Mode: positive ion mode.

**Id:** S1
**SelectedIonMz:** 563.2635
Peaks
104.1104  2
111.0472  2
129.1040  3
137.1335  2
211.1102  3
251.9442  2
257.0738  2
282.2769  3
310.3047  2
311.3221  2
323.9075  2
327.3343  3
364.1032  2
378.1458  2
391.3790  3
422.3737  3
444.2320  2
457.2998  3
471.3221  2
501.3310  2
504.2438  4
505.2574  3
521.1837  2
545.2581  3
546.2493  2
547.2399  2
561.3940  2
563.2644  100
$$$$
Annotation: Best ion formula, uncertain: C34H35N4O4+. Observed at 8.4 min.

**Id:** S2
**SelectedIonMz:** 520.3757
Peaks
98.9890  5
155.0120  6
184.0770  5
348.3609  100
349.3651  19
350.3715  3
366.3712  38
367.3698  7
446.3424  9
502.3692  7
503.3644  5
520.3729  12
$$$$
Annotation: Likely the lipid LPE O-22:2 (C27H54NO6P, [M+H]+). A better scan would help confirm this. Observed at 8.4 min.
Peak assignments: 348.3609 C24H46N+ (loss of C3H9O6P) | 366.3712 C24H48NO+ (loss of C3H7O5P) | 520.3729 precursor

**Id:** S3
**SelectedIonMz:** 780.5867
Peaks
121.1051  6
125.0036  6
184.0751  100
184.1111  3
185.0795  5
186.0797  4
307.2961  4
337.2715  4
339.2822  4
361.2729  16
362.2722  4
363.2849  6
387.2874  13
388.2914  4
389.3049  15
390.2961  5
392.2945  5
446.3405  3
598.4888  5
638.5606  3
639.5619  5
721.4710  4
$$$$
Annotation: Best ion formula, uncertain: C45H83NO7P+. Class: Glycerophospholipids. A better scan would help confirm this. Observed at 8.6 min.
Peak assignments: 361.2729 C23H37O3+ | 387.2874 C25H39O3+ | 389.3049 C25H41O3+ | 392.2945 C27H38NO+

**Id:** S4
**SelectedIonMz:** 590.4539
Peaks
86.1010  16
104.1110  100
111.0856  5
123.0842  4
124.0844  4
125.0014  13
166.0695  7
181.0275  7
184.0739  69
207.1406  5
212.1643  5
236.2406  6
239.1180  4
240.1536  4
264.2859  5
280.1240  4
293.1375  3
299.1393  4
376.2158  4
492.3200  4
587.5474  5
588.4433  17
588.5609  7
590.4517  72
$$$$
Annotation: Best ion formula, uncertain: C32H65NO6P+. A better scan would help confirm this. Observed at 8.6 min.

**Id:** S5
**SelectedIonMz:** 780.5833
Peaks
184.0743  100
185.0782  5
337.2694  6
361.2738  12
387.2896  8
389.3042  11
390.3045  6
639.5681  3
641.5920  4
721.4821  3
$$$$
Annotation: Best ion formula, uncertain: C45H83NO7P+. Observed at 8.6 min.
Peak assignments: 361.2738 C23H37O3+ | 387.2896 C25H39O3+ | 389.3042 C25H41O3+

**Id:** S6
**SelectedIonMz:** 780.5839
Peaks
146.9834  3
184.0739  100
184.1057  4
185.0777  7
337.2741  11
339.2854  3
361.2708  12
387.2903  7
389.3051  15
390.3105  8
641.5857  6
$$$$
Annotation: Best ion formula, uncertain: C45H83NO7P+. Observed at 8.7 min.
Peak assignments: 337.2741 C21H37O3+ | 361.2708 C23H37O3+ | 389.3051 C25H41O3+ | 390.3105 C21H45NO3P+ | 641.5857 C43H77O3+ (loss of C2H6NO4P)

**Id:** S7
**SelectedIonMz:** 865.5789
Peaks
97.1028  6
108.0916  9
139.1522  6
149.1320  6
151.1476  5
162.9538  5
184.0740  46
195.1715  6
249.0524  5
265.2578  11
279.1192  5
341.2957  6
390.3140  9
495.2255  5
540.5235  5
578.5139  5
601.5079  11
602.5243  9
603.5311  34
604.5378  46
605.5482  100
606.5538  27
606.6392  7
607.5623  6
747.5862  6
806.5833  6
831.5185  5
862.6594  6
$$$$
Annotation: Low-mass fragments fit 151.1476 C11H19+, 149.1320 C11H17+. Formula: undetermined. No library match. Observed at 8.7 min.

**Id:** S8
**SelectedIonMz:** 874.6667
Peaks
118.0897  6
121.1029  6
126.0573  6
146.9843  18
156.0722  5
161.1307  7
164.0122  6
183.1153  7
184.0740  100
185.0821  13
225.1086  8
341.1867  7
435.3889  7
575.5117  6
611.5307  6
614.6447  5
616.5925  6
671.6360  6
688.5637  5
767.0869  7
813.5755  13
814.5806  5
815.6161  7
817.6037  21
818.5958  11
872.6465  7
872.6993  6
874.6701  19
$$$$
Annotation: C52H93NO7P+; most likely C52H92NO7P as [M+H]+. No structure assigned. Class: Glycerophospholipids. Observed at 8.7 min.
Peak assignments: 146.9843 C4H4O4P+ | 183.1153 C14H15+ | 185.0821 C12H11NO+• | 341.1867 C18H30O4P+ | 575.5117 C34H72O4P+ | 688.5637 C39H79NO6P+ (loss of C13H14O) | 817.6037 C49H86O7P+ (loss of C3H7N) | 874.6701 precursor

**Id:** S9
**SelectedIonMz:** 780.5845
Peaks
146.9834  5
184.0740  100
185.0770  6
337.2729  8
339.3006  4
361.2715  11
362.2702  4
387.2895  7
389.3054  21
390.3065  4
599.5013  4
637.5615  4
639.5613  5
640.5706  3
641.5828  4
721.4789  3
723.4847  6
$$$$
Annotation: Best ion formula, uncertain: C45H83NO7P+. Observed at 8.8 min.
Peak assignments: 146.9834 C4H4O4P+ | 337.2729 C21H37O3+ | 361.2715 C23H37O3+ | 387.2895 C25H39O3+ | 389.3054 C25H41O3+ | 641.5828 C43H77O3+ (loss of C2H6NO4P)

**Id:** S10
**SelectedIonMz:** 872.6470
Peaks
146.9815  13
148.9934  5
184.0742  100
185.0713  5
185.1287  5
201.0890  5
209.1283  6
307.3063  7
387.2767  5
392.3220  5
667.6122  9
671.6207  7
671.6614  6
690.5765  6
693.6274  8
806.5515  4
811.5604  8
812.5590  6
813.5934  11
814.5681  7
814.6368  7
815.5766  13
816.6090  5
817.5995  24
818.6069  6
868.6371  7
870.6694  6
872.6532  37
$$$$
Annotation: Best ion formula, uncertain: C52H91NO7P+. A better scan would help confirm this. Observed at 8.9 min.
Peak assignments: 201.0890 C6H18O5P+ | 209.1283 C9H22O3P+ | 814.5681 C48H81NO7P+ (loss of C4H10) | 815.5766 C48H82NO7P+• | 817.5995 C48H84NO7P+• | 818.6069 C48H85NO7P+ (loss of C4H6) | 872.6532 precursor

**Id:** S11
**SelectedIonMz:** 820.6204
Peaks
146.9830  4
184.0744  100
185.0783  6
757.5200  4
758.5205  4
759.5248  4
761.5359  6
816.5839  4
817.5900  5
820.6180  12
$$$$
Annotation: Likely the lipid PC O-40:6 (C48H86NO7P, [M+H]+). A better scan would help confirm this. Observed at 8.9 min.

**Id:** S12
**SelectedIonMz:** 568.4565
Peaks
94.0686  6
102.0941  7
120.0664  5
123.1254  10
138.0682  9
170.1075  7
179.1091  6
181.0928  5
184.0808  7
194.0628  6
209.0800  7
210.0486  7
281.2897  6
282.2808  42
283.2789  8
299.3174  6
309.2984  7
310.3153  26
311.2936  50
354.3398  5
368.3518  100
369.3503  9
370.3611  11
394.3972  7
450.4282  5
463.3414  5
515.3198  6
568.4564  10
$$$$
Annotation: C33H62NO6+; most likely C33H61NO6 as [M+H]+. No structure assigned. A better scan would help confirm this. Observed at 9.0 min.
Ranked candidates for C33H61NO6 [M+H]+: CCCCCCCCCCCCCCCCCC(=O)OCCN1C(C)(C)CC(OC(=O)CCC(=O)O)CC1(C)C (in silico): 0.16 | not listed: 0.84
Peak assignments: 209.0800 C11H13O4+ | 311.2936 C20H39O2+ | 368.3518 C23H46NO2+ | 450.4282 C29H56NO2+ (loss of C4H6O4) | 568.4564 precursor

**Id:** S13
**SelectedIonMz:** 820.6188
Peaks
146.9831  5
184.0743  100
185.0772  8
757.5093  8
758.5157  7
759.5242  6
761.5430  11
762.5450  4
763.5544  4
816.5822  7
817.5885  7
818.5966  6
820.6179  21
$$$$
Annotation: Likely the lipid PC O-40:6 (C48H86NO7P, [M+H]+). A better scan would help confirm this. Observed at 9.0 min.
Peak assignments: 146.9831 C4H4O4P+ | 761.5430 C45H78O7P+ (loss of C3H9N) | 820.6179 precursor

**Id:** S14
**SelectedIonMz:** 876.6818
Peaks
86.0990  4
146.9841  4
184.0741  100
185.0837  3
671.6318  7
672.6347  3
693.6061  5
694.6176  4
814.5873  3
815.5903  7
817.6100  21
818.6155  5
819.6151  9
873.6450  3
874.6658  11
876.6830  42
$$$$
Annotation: C52H95NO7P+; most likely C52H94NO7P as [M+H]+. No structure assigned. A better scan would help confirm this. Observed at 9.1 min.
Peak assignments: 146.9841 C4H4O4P+ | 671.6318 C45H83O3+ | 817.6100 C49H86O7P+ (loss of C3H9N) | 876.6830 precursor

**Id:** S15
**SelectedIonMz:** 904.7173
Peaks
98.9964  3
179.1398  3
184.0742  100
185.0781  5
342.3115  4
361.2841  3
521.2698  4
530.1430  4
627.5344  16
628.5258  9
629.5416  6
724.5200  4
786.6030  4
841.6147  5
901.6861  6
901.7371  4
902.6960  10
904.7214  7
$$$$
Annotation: C54H99NO7P+; most likely C54H98NO7P as [M+H]+. No structure assigned. Class: Glycerophospholipids. Observed at 9.1 min.
Peak assignments: 627.5344 C41H71O4+ | 904.7214 precursor

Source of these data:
Sample origin: Homo sapiens
MS platform: maXis
Study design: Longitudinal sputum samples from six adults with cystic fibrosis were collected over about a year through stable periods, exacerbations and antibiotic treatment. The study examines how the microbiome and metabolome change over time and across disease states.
Clinical group: cystic fibrosis
Method: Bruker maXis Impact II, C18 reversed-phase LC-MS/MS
Material: sputum
Extract: ethyl acetate and methanol
Dataset: Longitudinal CF Sputum Samples
Repository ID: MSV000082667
